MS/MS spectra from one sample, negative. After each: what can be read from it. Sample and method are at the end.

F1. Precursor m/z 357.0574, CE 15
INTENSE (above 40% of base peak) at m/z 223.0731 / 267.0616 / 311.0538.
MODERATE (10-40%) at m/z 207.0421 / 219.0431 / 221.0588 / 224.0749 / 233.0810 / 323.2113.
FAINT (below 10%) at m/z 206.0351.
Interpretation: Neutral losses: CH2O2 to 311.0538. Retention 1.6 min.

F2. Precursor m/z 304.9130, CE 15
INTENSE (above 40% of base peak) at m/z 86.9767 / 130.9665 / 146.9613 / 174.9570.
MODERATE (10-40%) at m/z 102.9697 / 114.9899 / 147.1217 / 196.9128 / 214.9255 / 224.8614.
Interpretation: Likely inorganic or metal-containing ion. This scan alone may not settle the call. Retention 1.0 min.

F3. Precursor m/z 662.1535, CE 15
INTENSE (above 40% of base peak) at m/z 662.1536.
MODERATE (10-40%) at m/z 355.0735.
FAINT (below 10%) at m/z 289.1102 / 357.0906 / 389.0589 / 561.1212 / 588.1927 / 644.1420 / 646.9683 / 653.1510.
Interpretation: Unknown. Retention 0.8 min.

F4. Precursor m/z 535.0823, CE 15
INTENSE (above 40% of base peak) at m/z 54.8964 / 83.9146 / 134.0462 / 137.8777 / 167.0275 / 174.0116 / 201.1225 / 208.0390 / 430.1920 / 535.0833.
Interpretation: Likely multiply charged ion. Another ion of the same compound would help confirm this. Retention 0.9 min.

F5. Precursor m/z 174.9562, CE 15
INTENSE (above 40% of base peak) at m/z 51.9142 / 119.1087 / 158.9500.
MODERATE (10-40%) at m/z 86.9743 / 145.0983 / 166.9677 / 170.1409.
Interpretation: Ion formula probably CH5O6P2-. Some main peaks are unassigned, so the spectrum may be mixed. Retention 1.8 min.

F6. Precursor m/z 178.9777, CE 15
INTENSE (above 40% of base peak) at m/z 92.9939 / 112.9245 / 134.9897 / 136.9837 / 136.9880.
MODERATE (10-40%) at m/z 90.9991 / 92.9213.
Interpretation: Likely inorganic or metal-containing ion. This scan alone may not settle the call. Retention 0.4 min.

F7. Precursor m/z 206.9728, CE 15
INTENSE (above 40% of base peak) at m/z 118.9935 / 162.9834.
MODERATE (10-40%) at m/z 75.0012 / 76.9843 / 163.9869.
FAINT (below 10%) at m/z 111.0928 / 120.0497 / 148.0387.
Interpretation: Neutral losses: CO2 to 162.9834. Retention 1.0 min.

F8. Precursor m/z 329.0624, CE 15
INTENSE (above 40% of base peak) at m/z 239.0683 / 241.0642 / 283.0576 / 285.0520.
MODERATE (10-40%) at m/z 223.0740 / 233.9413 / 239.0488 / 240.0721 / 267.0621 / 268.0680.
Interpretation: Neutral losses: CH2O2 to 283.0576. Retention 1.1 min.

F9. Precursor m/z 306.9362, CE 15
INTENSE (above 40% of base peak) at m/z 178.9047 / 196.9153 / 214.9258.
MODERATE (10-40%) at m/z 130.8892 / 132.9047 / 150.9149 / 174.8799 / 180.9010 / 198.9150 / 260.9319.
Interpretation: Neutral losses: CH2O2 to 260.9319. Retention 0.1 min.

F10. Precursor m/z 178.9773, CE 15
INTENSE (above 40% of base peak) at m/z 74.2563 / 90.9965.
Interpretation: Likely inorganic or metal-containing ion. This scan alone may not settle the call. Retention 2.1 min.

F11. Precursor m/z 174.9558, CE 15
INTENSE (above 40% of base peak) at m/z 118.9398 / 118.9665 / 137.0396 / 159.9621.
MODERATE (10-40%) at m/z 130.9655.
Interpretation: Ion formula probably CH5O6P2-. Some main peaks are unassigned, so the spectrum may be mixed. Retention 0.4 min.

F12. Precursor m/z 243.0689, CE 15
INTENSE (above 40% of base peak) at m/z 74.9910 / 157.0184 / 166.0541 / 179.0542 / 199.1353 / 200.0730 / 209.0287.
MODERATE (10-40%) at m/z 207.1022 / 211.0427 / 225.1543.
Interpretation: Neutral losses: CH4O to 211.0427, CH2O2 + H2O to 179.0542. Retention 0.9 min.

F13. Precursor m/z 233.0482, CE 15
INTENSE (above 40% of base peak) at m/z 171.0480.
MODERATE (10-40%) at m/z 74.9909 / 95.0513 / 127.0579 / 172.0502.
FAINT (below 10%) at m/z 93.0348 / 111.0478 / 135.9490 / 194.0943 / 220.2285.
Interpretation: Ranked ion formulas (unconfirmed): C9H13O5S- (46% of fragment height). Retention 0.8 min.

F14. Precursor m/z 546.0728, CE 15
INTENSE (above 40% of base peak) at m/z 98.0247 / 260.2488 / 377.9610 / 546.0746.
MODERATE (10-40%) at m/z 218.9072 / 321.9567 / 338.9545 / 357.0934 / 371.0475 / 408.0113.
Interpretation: Likely multiply charged ion. Another ion of the same compound would help confirm this. Retention 0.8 min.

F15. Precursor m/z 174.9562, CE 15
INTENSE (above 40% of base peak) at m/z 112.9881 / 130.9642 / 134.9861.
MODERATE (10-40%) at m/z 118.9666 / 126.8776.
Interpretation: Ion formula probably CH5O6P2-. Some main peaks are unassigned, so the spectrum may be mixed. Retention 1.1 min.

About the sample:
Mass spectrometer: Waters SYNAPT G2-S
